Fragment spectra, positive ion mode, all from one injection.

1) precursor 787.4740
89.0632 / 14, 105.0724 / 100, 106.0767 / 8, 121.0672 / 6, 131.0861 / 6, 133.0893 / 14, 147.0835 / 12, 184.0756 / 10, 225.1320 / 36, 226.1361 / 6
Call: Tentative composition C39H63N8O9+. This spectrum alone may not be enough to confirm it. Some main peaks are unassigned, so the spectrum may be mixed. tR 346 s.

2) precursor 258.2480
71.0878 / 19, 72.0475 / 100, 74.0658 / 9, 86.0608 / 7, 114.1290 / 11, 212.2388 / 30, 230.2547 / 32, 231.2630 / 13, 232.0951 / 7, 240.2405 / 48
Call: No confident match or formula. tR 316 s.

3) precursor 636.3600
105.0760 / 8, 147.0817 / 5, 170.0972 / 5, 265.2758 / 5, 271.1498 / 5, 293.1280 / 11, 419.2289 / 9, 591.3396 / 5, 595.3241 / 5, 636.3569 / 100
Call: Precursor loses CH3NO to 591.3396. Low-mass fragments fit 170.0972 C12H12N+. tR 311 s.

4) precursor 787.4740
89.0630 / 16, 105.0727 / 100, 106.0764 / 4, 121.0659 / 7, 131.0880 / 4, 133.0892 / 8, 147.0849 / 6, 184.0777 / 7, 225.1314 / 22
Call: Tentative composition C39H63N8O9+. This spectrum alone may not be enough to confirm it. Some main peaks are unassigned, so the spectrum may be mixed. tR 347 s.

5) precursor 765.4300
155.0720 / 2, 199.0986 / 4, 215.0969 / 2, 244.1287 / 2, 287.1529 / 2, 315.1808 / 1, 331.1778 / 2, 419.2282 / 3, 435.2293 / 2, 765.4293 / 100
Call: Low-mass fragments fit 155.0720 C8H11O3+. tR 345 s.

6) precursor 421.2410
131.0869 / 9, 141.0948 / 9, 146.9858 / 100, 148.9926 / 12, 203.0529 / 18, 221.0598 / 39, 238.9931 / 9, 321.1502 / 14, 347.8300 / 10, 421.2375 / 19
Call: Low-mass fragments fit 131.0869 C10H11+. tR 354 s.

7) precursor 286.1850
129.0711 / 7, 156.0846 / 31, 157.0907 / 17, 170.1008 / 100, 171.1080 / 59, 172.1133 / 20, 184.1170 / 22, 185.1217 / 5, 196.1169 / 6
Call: Ranked ion formulas (unconfirmed): C15H28NO2S+ (score 0.58, explains 69%). The first would be C15H27NO2S as [M+H]+. Under C15H28NO2S+: main product ions: 196.1169 C11H18NS+, 184.1170 C10H18NS+, 170.1008 C9H16NS+, 156.0846 C8H14NS+, 129.0711 C10H9+. tR 341 s.

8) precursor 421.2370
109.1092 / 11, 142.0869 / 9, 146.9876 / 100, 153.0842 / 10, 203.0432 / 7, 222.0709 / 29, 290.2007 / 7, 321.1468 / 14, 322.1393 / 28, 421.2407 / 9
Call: Tentative composition C18H39NaO7P+. Some main peaks are unassigned, so the spectrum may be mixed. tR 355 s.

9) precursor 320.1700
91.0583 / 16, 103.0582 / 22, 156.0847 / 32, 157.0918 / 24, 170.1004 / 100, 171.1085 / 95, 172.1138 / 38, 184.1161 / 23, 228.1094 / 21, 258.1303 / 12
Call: Ranked ion formulas (unconfirmed): C18H26NO2S+ (score 0.71, explains 61%). The first would be C18H25NO2S as [M+H]+. Under C18H26NO2S+: fragments: 184.1161 C10H18NS+, 170.1004 C9H16NS+, 156.0847 C8H14NS+, 103.0582 C5H11S+, 91.0583 C4H11S+. tR 317 s.

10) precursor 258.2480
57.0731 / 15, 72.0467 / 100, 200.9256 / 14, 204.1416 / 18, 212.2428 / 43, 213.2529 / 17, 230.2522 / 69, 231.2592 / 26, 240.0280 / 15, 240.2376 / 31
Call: Precursor loses H2O to 240.2376, CO to 230.2522, CH2O2 to 212.2428. tR 322 s.

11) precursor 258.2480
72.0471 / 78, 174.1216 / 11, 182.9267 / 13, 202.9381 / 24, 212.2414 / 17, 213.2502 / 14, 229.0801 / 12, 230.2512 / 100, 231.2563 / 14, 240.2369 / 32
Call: Precursor loses H2O to 240.2369, CH2O2 to 212.2414. tR 325 s.

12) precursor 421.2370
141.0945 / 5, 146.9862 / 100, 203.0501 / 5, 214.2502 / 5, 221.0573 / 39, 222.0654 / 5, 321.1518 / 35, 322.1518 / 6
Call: Likely Tri(butoxyethyl)phosphate, CCCCOCCOP(=O)(OCCOCCCC)OCCOCCCC (C18H39O7P, [M+Na]+). Class: Organic phosphoric acids and derivatives. This scan alone may not settle the call. tR 352 s.
Structure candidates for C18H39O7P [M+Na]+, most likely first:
- Tri(butoxyethyl)phosphate, CCCCOCCOP(=O)(OCCOCCCC)OCCOCCCC 0.84
- not listed 0.16
Peak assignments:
- m/z 146.9862 C4H4O4P+
- m/z 221.0573 C6H15NaO5P+

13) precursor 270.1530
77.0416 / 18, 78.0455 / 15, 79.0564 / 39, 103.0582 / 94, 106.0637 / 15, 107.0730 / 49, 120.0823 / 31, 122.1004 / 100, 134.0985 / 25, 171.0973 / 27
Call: Low-mass fragments fit 120.0823 C8H10N+. Possible markers: 120.0823 (phenylalanine immonium). tR 308 s.

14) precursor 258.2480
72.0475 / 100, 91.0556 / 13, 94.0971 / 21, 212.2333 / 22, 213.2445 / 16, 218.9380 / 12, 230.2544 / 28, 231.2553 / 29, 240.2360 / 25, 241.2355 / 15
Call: Precursor loses H2O to 240.2360. tR 327 s.

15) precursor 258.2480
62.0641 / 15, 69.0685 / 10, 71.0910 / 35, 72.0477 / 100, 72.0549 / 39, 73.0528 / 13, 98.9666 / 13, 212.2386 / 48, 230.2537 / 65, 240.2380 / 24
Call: Precursor loses H2O to 240.2380, CO to 230.2537. tR 317 s.

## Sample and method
Organism: Bacillus velezensis
Acquired on: Xevo G2 Q-Tof
Preparation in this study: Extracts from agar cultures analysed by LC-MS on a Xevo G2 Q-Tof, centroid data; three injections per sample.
Medium: LB
Treatment: monoculture (no co-culture partner)
Title: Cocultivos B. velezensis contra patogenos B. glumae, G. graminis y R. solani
Tags: coculture
